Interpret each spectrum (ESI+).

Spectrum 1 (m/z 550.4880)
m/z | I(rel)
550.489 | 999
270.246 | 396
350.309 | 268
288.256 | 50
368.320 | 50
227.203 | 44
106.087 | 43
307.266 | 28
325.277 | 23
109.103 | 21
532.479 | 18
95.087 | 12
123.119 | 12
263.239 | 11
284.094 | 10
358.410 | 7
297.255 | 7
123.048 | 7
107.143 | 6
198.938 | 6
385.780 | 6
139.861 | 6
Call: Low-mass fragments fit 109.103 C8H13+, 106.087 C4H12NO2+. RT 3576 s.

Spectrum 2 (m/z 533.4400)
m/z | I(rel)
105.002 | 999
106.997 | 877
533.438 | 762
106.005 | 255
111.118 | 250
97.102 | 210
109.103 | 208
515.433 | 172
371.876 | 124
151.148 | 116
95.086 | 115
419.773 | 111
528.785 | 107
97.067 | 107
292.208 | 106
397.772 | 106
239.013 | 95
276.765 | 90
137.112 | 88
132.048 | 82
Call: Losses from the precursor: H2O to 515.433. Low-mass fragments fit 111.118 C8H15+, 97.102 C7H13+, 95.086 C7H11+. RT 3605 s.

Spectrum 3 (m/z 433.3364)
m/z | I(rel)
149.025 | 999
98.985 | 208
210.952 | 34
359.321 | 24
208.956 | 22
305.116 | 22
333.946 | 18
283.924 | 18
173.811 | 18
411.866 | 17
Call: Tentative formulas, best first: C24H49O4S+ 0.18. RT 3613 s.

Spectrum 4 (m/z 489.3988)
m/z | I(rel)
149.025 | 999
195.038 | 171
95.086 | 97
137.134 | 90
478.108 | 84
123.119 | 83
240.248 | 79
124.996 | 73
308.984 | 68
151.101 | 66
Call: Low-mass fragments fit 137.134 C10H17+, 123.119 C9H15+, 95.086 C7H11+. Tentative formulas, best first: C28H57O4S+ 0.22. RT 3677 s.

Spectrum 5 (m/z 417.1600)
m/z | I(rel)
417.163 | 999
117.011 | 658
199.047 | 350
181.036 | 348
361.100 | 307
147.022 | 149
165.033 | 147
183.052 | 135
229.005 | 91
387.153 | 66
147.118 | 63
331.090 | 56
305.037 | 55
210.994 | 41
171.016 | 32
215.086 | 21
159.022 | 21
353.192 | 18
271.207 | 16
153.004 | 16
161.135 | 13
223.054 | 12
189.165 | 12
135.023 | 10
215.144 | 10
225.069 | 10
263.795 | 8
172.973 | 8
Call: Tentatively CC(C)(C)c1ccc(OP2OCC3(COP(O)OC3)CO2)c(C(C)(C)C)c1 (C19H30O6P2, [M+H]+). A better scan would help confirm this. RT 3686 s.
Peaks: 147.022 C5H8O3P+; 147.118 C11H15+; 210.994 C5H9O5P2+; 229.005 C5H11O6P2+; 305.037 C11H15O6P2+; 331.090 C14H21O5P2+; 361.100 C15H23O6P2+; 387.153 C18H29O5P2+; 417.163 C19H31O6P2+ (precursor)
Chance of each structure for C19H30O6P2 [M+H]+: CC(C)(C)c1ccc(OP2OCC3(COP(O)OC3)CO2)c(C(C)(C)C)c1 0.52; not listed 0.48

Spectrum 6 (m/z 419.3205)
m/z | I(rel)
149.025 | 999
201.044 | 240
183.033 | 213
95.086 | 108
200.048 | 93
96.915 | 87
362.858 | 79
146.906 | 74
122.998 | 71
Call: Low-mass fragments fit 95.086 C7H11+. Tentative formulas, best first: C23H47O4S+ 0.09. RT 3718 s.

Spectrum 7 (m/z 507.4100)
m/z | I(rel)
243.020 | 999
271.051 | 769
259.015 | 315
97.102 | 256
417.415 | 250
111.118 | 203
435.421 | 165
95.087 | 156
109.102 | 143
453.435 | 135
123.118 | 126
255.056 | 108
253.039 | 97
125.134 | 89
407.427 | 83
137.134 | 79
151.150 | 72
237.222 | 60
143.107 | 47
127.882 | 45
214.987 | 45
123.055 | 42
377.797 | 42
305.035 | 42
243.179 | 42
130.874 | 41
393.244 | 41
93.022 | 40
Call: Low-mass fragments fit 151.150 C11H19+, 137.134 C10H17+, 125.134 C9H17+, 123.118 C9H15+, 111.118 C8H15+, 109.102 C8H13+, 97.102 C7H13+, 95.087 C7H11+. RT 3723 s.

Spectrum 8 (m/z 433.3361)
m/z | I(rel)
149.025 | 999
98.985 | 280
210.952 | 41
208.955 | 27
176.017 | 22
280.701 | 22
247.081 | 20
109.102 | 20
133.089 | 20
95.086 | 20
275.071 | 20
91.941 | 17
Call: Tentative formulas, best first: C24H49O4S+ 0.35. RT 3743 s.

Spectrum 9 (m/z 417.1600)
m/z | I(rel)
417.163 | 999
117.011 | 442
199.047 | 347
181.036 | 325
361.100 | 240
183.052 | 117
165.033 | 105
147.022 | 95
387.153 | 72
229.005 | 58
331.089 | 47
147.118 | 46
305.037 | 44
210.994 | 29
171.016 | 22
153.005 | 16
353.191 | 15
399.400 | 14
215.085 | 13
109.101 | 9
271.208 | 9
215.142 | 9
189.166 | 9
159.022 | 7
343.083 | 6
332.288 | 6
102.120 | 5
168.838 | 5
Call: Ion C19H31O6P2+, likely [M+H]+ of C19H30O6P2; structure open. A better scan would help confirm this. RT 3750 s.
Peaks: 147.022 C5H8O3P+; 147.118 C11H15+; 210.994 C5H9O5P2+; 229.005 C5H11O6P2+; 305.037 C11H15O6P2+; 331.089 C14H21O5P2+; 361.100 C15H23O6P2+; 387.153 C18H29O5P2+; 417.163 C19H31O6P2+ (precursor)
Chance of each structure for C19H30O6P2 [M+H]+: CC(C)(C)c1ccc(OP2OCC3(COP(O)OC3)CO2)c(C(C)(C)C)c1 0.45; not listed 0.55

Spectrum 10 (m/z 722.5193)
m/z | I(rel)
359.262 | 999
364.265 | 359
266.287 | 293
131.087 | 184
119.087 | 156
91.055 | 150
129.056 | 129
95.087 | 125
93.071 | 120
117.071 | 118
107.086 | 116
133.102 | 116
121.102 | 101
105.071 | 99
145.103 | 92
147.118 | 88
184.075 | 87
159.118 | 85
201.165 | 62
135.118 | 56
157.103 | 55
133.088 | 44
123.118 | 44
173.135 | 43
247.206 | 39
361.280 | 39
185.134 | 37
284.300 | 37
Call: Low-mass fragments fit 157.103 C12H13+, 147.118 C11H15+, 145.103 C11H13+, 133.102 C10H13+, 131.087 C10H11+, 129.056 C6H9O3+, 121.102 C9H13+, 119.087 C9H11+, 117.071 C9H9+, 107.086 C8H11+, 105.071 C8H9+, 95.087 C7H11+, 93.071 C7H9+, 91.055 C7H7+. Commonly read as 91.055 (benzyl or tropylium), though other structures fit. Tentative formulas, best first: C39H73NNaO9+ 0.16. RT 3759 s.

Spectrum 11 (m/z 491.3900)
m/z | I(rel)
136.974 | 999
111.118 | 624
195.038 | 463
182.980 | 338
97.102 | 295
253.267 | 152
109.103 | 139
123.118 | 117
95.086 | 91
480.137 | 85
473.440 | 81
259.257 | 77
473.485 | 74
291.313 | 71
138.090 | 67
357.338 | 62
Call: Low-mass fragments fit 123.118 C9H15+, 111.118 C8H15+, 109.103 C8H13+, 97.102 C7H13+, 95.086 C7H11+. RT 3781 s.

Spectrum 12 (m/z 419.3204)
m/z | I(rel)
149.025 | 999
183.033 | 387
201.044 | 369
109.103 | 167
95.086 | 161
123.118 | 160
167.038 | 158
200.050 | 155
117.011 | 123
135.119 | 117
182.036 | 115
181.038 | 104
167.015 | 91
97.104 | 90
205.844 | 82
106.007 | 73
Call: Low-mass fragments fit 123.118 C9H15+, 109.103 C8H13+, 95.086 C7H11+. RT 3784 s.

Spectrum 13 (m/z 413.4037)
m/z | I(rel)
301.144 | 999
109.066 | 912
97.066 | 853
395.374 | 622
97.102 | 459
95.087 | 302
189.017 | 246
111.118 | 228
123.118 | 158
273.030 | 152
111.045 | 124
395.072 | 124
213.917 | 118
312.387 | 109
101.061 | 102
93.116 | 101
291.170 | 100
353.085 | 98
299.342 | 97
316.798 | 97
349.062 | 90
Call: Low-mass fragments fit 123.118 C9H15+, 111.118 C8H15+, 109.066 C7H9O+, 101.061 C5H9O2+, 97.102 C7H13+, 97.066 C6H9O+, 95.087 C7H11+. RT 3807 s.

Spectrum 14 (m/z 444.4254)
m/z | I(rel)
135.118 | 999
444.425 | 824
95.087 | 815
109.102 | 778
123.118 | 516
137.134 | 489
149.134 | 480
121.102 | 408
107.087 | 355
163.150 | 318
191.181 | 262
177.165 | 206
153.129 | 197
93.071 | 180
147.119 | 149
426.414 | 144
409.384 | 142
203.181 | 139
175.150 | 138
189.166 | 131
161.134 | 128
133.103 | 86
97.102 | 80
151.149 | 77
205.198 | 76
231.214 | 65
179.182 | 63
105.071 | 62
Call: Low-mass fragments fit 163.150 C12H19+, 161.134 C12H17+, 153.129 C10H17O+, 149.134 C11H17+, 147.119 C11H15+, 137.134 C10H17+, 135.118 C10H15+, 133.103 C10H13+, 123.118 C9H15+, 121.102 C9H13+, 109.102 C8H13+, 107.087 C8H11+, 105.071 C8H9+, 97.102 C7H13+, 95.087 C7H11+, 93.071 C7H9+. Tentative formulas, best first: C27H58NOS+ 0.17. RT 3811 s.

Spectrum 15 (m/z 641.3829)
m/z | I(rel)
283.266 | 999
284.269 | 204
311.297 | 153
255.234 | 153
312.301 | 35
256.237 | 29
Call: Tentative formulas, best first: C34H58O9P+ 0.37. RT 3832 s.

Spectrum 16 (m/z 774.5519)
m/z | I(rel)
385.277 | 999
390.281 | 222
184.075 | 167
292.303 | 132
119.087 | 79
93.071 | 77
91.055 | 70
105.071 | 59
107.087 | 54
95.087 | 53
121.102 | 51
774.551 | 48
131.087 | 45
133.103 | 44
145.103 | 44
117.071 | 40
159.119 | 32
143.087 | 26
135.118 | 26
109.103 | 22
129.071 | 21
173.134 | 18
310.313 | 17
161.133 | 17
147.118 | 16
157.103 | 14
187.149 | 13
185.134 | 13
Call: Low-mass fragments fit 121.102 C9H13+, 119.087 C9H11+, 107.087 C8H11+, 105.071 C8H9+, 95.087 C7H11+, 93.071 C7H9+, 91.055 C7H7+. RT 3833 s.

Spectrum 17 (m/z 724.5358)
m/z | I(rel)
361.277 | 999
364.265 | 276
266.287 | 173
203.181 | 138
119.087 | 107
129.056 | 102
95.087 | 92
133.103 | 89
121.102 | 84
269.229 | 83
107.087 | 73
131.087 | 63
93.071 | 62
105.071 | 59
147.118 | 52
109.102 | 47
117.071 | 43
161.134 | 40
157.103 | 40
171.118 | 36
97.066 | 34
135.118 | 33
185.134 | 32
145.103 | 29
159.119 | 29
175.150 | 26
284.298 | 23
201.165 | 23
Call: Low-mass fragments fit 147.118 C11H15+, 133.103 C10H13+, 131.087 C10H11+, 129.056 C6H9O3+, 121.102 C9H13+, 119.087 C9H11+, 107.087 C8H11+, 105.071 C8H9+, 95.087 C7H11+, 93.071 C7H9+. Tentative formulas, best first: C39H75NNaO9+ 0.22. RT 3836 s.

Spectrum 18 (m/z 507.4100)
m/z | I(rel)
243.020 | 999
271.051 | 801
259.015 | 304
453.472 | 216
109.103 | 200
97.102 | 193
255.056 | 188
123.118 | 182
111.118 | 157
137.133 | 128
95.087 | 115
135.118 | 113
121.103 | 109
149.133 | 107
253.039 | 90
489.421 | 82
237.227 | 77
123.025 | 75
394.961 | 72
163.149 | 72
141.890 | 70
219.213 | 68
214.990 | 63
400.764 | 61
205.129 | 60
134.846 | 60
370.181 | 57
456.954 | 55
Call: Low-mass fragments fit 135.118 C10H15+, 123.118 C9H15+, 121.103 C9H13+, 111.118 C8H15+, 109.103 C8H13+, 97.102 C7H13+, 95.087 C7H11+. RT 3858 s.

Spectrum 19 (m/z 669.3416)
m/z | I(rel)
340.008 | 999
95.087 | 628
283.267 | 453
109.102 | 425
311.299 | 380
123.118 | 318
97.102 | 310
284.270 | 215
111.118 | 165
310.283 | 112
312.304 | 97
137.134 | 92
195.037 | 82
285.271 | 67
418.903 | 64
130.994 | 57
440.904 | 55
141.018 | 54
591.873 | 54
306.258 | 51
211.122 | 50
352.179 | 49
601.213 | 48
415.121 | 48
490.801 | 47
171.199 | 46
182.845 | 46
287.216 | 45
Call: Low-mass fragments fit 137.134 C10H17+, 123.118 C9H15+, 111.118 C8H15+, 109.102 C8H13+, 97.102 C7H13+, 95.087 C7H11+. RT 3869 s.

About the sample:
Species: Mus musculus
Acquired on: LTQ Orbitrap Velos
Study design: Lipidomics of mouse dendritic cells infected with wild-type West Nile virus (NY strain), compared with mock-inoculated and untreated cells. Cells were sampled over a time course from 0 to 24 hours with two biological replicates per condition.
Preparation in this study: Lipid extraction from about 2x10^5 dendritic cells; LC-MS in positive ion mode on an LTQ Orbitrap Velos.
Material: dendritic cells
Method: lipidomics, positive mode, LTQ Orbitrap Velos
Treatment: West Nile virus wild type (WNV-NY)
Time: 8 h
Dataset: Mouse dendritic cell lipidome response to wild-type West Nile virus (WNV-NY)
